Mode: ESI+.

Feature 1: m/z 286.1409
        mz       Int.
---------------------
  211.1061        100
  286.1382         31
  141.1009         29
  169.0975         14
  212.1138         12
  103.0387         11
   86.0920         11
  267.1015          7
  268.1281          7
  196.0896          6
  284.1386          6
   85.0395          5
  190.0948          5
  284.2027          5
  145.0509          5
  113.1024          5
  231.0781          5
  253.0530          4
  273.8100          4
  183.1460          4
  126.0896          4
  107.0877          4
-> Ion formula probably C12H20N3O5+. This scan alone may not settle the call. Observed at 2.3 min.

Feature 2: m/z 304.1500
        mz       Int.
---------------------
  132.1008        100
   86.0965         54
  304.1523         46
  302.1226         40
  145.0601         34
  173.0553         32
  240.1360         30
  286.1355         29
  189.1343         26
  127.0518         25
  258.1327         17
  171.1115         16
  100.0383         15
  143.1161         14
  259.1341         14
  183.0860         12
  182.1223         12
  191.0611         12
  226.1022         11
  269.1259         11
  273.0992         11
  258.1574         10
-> Mass differences fit C6H6 to 226.1022. The ion is C12H22N3O6+. This scan alone may not settle the call. Observed at 2.1 min.

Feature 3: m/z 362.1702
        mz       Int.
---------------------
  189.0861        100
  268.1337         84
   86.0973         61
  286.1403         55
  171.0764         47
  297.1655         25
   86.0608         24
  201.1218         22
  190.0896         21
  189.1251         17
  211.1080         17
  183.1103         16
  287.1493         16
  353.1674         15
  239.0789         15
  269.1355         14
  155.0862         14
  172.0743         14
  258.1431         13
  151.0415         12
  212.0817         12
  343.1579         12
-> Low-mass fragments fit 155.0862 C12H11+, 86.0973 C5H12N+, 86.0608 C4H8NO+. No confident formula. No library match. Observed at 2.2 min.

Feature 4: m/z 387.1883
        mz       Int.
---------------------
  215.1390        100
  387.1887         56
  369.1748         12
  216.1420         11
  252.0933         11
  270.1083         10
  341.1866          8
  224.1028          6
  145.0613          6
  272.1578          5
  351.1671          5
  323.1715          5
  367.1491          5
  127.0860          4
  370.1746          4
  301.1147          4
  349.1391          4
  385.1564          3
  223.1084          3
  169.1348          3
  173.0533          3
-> Ion C16H27N4O7+, likely [M+H]+ of C16H26N4O7; structure open. This scan alone may not settle the call. Confidence 0.83. Observed at 2.1 min.
Candidates for C16H26N4O7 [M+H]+, with the chance of each: CC(C)C(NC(=O)C1CCCN1C(=O)CNC(=O)C(N)CC(=O)O)C(=O)O (in silico) 0.14; something else 0.86

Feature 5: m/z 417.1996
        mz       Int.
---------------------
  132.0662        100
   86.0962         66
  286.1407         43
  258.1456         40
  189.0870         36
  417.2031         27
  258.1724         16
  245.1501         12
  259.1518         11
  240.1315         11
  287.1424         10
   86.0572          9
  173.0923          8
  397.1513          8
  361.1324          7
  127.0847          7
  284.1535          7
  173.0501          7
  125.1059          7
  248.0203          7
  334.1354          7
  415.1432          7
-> Ion formula probably C17H29N4O8+. Confidence 0.58. Observed at 2.2 min.
Candidates for C17H28N4O8 [M+H]+, with the chance of each: CCC(C)C(NC(=O)C(CC(=O)O)NC(=O)CN)C(=O)N1CC(O)CC1C(=O)O (in silico) 0.12; something else 0.88

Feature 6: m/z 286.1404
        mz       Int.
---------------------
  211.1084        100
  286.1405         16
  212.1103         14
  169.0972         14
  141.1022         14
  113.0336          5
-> Mass differences fit C2H5NO2 to 211.1084. Ion formula probably C12H20N3O5+. This scan alone may not settle the call. Confidence 0.76. Observed at 2.2 min.

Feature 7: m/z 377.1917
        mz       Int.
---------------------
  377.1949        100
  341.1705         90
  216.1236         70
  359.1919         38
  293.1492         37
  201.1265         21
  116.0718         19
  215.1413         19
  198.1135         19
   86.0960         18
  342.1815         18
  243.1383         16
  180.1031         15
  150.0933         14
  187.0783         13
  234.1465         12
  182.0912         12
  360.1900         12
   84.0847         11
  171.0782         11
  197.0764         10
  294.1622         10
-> Mass differences fit 2 H2O to 341.1705. Low-mass fragments fit 86.0960 C5H12N+. No confident formula. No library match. Observed at 2.1 min.

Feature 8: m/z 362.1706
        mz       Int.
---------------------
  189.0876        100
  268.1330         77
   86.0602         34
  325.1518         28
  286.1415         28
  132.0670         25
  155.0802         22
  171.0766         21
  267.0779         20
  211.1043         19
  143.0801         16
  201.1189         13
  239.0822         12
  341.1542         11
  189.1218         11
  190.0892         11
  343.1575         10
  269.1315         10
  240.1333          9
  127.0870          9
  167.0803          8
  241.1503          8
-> Low-mass fragments fit 127.0870 C6H11N2O+, 86.0602 C4H8NO+. No confident formula. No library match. Observed at 2.2 min.

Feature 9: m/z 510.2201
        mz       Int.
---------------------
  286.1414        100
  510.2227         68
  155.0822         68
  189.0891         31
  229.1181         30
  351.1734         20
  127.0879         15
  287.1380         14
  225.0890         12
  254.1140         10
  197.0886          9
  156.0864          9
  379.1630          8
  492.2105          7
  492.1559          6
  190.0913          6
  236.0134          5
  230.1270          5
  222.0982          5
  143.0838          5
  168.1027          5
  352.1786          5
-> No confident formula. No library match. Observed at 2.1 min.

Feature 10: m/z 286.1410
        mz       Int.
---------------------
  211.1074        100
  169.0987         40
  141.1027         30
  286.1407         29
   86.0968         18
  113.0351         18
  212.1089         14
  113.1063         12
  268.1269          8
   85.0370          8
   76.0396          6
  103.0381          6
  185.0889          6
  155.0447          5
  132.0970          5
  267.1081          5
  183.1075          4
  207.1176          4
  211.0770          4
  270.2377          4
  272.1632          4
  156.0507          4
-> Ion C12H20N3O5+, likely [M+H]+ of C12H19N3O5; structure open. This scan alone may not settle the call. Confidence 0.71. Observed at 2.3 min.

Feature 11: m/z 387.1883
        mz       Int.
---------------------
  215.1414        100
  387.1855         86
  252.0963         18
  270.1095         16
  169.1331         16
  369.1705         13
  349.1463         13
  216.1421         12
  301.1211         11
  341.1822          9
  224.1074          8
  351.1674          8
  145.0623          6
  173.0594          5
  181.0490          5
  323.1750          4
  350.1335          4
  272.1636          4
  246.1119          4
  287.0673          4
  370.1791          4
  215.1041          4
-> Ion C16H27N4O7+, likely [M+H]+ of C16H26N4O7; structure open. This scan alone may not settle the call. Confidence 0.83. Observed at 2.1 min.
Candidates for C16H26N4O7 [M+H]+, with the chance of each: CC(C)C(NC(=O)C1CCCN1C(=O)CNC(=O)C(N)CC(=O)O)C(=O)O (in silico) 0.14; something else 0.86

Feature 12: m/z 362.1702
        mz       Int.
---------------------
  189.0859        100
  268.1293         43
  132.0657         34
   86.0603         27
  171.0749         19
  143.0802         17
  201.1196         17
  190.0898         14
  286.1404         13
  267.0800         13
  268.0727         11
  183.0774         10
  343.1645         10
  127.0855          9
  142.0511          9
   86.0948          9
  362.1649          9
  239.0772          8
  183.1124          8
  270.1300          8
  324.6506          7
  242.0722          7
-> Low-mass fragments fit 132.0657 C5H10NO3+, 86.0603 C4H8NO+. No confident formula. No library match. Observed at 2.2 min.

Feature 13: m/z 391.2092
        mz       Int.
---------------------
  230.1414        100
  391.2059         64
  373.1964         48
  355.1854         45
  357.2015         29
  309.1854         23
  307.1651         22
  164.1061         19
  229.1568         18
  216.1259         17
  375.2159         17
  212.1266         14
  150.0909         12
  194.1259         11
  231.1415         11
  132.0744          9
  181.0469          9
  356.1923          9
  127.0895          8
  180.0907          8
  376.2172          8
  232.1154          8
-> Mass differences fit C6H10O5 to 229.1568. Ion C17H31N2O8+, likely [M+H]+ of C17H30N2O8; structure open. Confidence 0.76. Observed at 2.3 min.

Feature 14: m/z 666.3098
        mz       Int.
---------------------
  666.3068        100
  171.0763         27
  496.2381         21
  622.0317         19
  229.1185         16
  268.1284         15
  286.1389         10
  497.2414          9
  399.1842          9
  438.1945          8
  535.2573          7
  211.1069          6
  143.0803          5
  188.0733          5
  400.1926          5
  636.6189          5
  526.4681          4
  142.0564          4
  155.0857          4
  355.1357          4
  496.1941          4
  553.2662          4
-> Low-mass fragments fit 171.0763 C7H11N2O3+, 155.0857 C12H11+. No confident formula. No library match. Observed at 2.2 min.

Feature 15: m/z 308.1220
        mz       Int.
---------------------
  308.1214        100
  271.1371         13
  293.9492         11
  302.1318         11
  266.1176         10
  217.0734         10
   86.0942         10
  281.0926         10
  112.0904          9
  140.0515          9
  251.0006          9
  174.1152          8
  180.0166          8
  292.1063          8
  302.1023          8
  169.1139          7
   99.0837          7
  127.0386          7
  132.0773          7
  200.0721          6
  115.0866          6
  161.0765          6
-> The ion is C12H19N3NaO5+. Another ion of the same compound would help confirm this. Observed at 2.2 min.

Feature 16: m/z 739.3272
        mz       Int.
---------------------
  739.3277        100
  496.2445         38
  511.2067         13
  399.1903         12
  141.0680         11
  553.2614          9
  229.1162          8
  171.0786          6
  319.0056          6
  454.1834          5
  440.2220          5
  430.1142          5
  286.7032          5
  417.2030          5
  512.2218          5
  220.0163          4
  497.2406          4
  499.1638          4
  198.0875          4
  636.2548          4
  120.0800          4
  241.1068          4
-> Low-mass fragments fit 120.0800 C8H10N+. No confident formula. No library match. Observed at 2.3 min.

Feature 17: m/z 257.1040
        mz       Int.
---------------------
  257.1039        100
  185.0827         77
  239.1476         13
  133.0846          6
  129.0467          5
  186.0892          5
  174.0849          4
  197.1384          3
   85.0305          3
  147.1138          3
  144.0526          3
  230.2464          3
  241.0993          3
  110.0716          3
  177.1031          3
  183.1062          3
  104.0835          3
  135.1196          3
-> Tentative formulas, best first: C13H13N4O2+, score 0.10. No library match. Observed at 2.3 min.

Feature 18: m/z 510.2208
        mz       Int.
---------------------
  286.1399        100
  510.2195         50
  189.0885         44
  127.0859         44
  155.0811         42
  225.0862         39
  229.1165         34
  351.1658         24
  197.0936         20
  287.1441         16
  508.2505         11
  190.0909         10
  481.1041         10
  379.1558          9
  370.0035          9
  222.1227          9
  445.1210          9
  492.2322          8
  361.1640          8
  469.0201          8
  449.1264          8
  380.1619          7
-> No confident formula. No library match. Observed at 2.1 min.

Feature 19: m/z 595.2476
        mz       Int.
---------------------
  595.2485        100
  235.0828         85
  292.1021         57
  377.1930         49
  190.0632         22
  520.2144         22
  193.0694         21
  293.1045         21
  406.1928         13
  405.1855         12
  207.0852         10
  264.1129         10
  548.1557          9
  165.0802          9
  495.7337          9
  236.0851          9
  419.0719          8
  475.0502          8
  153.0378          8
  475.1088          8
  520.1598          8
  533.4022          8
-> Mass differences fit C2H5NO2 to 520.2144. No confident formula. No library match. Observed at 2.1 min.

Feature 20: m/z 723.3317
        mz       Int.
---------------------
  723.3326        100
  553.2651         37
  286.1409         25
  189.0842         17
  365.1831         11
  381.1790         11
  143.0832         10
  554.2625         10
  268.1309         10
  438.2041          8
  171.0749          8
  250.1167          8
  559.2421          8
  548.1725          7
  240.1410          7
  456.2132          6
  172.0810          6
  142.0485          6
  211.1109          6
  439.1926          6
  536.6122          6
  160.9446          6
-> No confident formula. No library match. Observed at 2.1 min.

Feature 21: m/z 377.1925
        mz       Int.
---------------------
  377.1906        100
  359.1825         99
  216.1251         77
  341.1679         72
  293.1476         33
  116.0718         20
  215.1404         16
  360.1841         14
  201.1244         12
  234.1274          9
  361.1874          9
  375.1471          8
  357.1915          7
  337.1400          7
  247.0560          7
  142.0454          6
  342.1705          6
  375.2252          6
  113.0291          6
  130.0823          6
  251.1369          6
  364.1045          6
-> Mass differences fit H2O to 359.1825, C6H10O5 to 215.1404. Ion C16H29N2O8+, likely [M+H]+ of C16H28N2O8; structure open. This scan alone may not settle the call. Confidence 0.91. Observed at 2.1 min.
Candidates for C16H28N2O8 [M+H]+, with the chance of each: CC(C)C(NCC(=O)C(O)C(O)C(O)CO)C(=O)N1CCCC1C(=O)O (in silico) 0.10; something else 0.90

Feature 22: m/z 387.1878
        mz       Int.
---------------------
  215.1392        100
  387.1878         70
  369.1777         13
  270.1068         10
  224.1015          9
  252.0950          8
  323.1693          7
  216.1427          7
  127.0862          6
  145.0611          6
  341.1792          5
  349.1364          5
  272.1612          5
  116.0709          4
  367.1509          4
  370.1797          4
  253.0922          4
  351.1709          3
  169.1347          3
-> Mass differences fit H2O to 369.1777. Ion C16H27N4O7+, likely [M+H]+ of C16H26N4O7; structure open. This scan alone may not settle the call. Confidence 0.82. Observed at 2.1 min.
Candidates for C16H26N4O7 [M+H]+, with the chance of each: CC(C)C(NC(=O)C1CCCN1C(=O)CNC(=O)C(N)CC(=O)O)C(=O)O (in silico) 0.14; something else 0.86

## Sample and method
Sample origin: Homo sapiens
Mass spectrometer: maXis
Study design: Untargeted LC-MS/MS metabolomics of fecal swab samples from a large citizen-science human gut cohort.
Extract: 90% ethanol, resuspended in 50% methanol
Clinical group: unhealthy (not otherwise specified)
Material: feces
Study: AmericanGut3K dataset
MassIVE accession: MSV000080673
